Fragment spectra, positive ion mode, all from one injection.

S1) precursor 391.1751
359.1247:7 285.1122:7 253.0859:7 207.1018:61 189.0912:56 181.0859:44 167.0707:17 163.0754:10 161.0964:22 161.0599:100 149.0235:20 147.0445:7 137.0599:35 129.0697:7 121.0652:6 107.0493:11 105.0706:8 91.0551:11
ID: Likely formula C21H26O7 ([M+H]+, ion C21H27O7+). Collision energy 27.5.
Peak formulas, by exact mass: 285.1122 C17H17O4+ | 207.1018 C12H15O3+ | 189.0912 C12H13O2+ | 181.0859 C10H13O3+ | 167.0707 C9H11O3+ | 163.0754 C10H11O2+ | 161.0964 C11H13O+ | 161.0599 C10H9O2+ | 149.0235 C8H5O3+ | 147.0445 C9H7O2+ | 137.0599 C8H9O2+ | 129.0697 C10H9+ | 121.0652 C8H9O+ | 107.0493 C7H7O+ | 105.0706 C8H9+ | 91.0551 C7H7+

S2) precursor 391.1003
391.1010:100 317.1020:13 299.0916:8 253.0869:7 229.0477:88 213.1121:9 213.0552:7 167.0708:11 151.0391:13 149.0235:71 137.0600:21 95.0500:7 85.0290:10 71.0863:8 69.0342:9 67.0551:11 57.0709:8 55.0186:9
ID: Tentative composition C17H20NaO9+. Collision energy 27.5.
Peak formulas, by exact mass: 391.1010 C17H20NaO9+ (precursor) | 317.1020 C17H17O6+ | 299.0916 C17H15O5+ | 253.0869 C16H13O3+ | 229.0477 C11H10NaO4+ | 213.1121 C11H17O4+ | 213.0552 C13H9O3+ | 167.0708 C9H11O3+ | 151.0391 C8H7O3+ | 149.0235 C8H5O3+ | 137.0600 C8H9O2+ | 95.0500 C6H7O+ | 85.0290 C4H5O2+ | 71.0863 C5H11+ | 69.0342 C4H5O+ | 67.0551 C5H7+ | 57.0709 C4H9+ | 55.0186 C3H3O+

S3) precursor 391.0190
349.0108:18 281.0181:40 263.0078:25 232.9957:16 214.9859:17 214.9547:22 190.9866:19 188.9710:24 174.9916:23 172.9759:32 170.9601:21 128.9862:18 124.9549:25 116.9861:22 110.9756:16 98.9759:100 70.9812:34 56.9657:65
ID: Likely calcium adduct ion: CaC12H15O12+. Collision energy 27.5.

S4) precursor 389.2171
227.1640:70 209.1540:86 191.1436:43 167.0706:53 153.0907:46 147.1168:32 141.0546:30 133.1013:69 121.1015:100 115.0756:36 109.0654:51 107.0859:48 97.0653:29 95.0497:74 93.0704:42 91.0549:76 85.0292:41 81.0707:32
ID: Mass differences fit C6H10O5 to 227.1640, C6H12O6 to 209.1540. Fragments with one fitting formula: 167.0706 C9H11O3+, 147.1168 C11H15+, 141.0546 C7H9O3+, 133.1013 C10H13+, 121.1015 C9H13+, 115.0756 C6H11O2+, 109.0654 C7H9O+, 107.0859 C8H11+, 97.0653 C6H9O+, 95.0497 C6H7O+, 93.0704 C7H9+, 91.0549 C7H7+. Commonly read as 91.0549 (benzyl or tropylium), though other structures fit. Collision energy 27.5.

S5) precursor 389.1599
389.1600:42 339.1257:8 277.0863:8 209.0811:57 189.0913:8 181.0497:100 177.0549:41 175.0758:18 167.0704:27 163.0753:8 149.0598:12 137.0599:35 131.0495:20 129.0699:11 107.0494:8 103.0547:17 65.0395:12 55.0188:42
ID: Likely formula C21H24O7 ([M+H]+, ion C21H25O7+). Class: Furanoid lignans. Collision energy 27.5.
Peak formulas, by exact mass: 389.1600 C21H25O7+ (precursor) | 277.0863 C18H13O3+ | 209.0811 C11H13O4+ | 189.0913 C12H13O2+ | 181.0497 C9H9O4+ | 177.0549 C10H9O3+ | 175.0758 C11H11O2+ | 167.0704 C9H11O3+ | 163.0753 C10H11O2+ | 149.0598 C9H9O2+ | 137.0599 C8H9O2+ | 131.0495 C9H7O+ | 129.0699 C10H9+ | 107.0494 C7H7O+ | 103.0547 C8H7+ | 65.0395 C5H5+ | 55.0188 C3H3O+
Chance of each structure for C21H24O7 [M+H]+: Medioresil, COc1cc(C2OCC3C(c4cc(OC)c(O)c(OC)c4)OCC23)ccc1O (0.12) | COc1cc(CC2COCC2C(=O)c2cc(OC)c(O)c(OC)c2)ccc1O (in silico) (0.11) | none of these (0.77)

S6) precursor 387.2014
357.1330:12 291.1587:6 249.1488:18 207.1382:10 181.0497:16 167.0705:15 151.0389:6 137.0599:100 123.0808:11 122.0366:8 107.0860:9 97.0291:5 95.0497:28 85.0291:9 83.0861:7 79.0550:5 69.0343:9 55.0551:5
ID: Likely formula C19H30O8 ([M+H]+, ion C19H31O8+). Collision energy 27.5.
Peak formulas, by exact mass: 291.1587 C17H23O4+ | 249.1488 C15H21O3+ | 207.1382 C13H19O2+ | 181.0497 C9H9O4+ | 167.0705 C9H11O3+ | 151.0389 C8H7O3+ | 137.0599 C8H9O2+ | 123.0808 C8H11O+ | 107.0860 C8H11+ | 97.0291 C5H5O2+ | 95.0497 C6H7O+ | 85.0291 C4H5O2+ | 83.0861 C6H11+ | 79.0550 C6H7+ | 69.0343 C4H5O+ | 55.0551 C4H7+

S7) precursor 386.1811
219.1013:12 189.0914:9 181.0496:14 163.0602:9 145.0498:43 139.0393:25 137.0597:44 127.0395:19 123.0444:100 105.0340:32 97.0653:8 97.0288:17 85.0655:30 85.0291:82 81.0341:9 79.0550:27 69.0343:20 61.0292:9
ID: [M+NH4]+ of C18H24O8; a weak lead is CC(=CCOC(=O)c1ccccc1)COC1OC(CO)C(O)C(O)C1O or something close to it. Class: Fatty Acyls. Collision energy 27.5.
Peak formulas, by exact mass: 219.1013 C13H15O3+ | 189.0914 C12H13O2+ | 181.0496 C9H9O4+ | 163.0602 C6H11O5+ | 145.0498 C6H9O4+ | 139.0393 C7H7O3+ | 137.0597 C8H9O2+ | 127.0395 C6H7O3+ | 123.0444 C7H7O2+ | 105.0340 C7H5O+ | 97.0653 C6H9O+ | 97.0288 C5H5O2+ | 85.0655 C5H9O+ | 85.0291 C4H5O2+ | 81.0341 C5H5O+ | 79.0550 C6H7+ | 69.0343 C4H5O+ | 61.0292 C2H5O2+

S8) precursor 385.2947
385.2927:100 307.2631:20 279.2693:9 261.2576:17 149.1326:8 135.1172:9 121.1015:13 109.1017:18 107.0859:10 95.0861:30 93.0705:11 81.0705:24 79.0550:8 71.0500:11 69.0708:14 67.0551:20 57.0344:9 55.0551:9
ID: Formula candidates: C22H41O5+, score 0.70. The first would be C22H40O5 as [M+H]+. Under C22H41O5+: assigned ions: 307.2631 C20H35O2+, 279.2693 C19H35O+, 261.2576 C19H33+, 149.1326 C11H17+, 135.1172 C10H15+, 121.1015 C9H13+, 109.1017 C8H13+, 107.0859 C8H11+, 95.0861 C7H11+, 93.0705 C7H9+, 81.0705 C6H9+, 79.0550 C6H7+, 71.0500 C4H7O+, 69.0708 C5H9+, 67.0551 C5H7+, 57.0344 C3H5O+, 55.0551 C4H7+. Collision energy 27.5.

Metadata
Source given for the study: Rosa multiflora
Instrument: Q Exactive
Dataset: Reference metabolome of Rosa multiflora, several tissues, redundant spectra removed
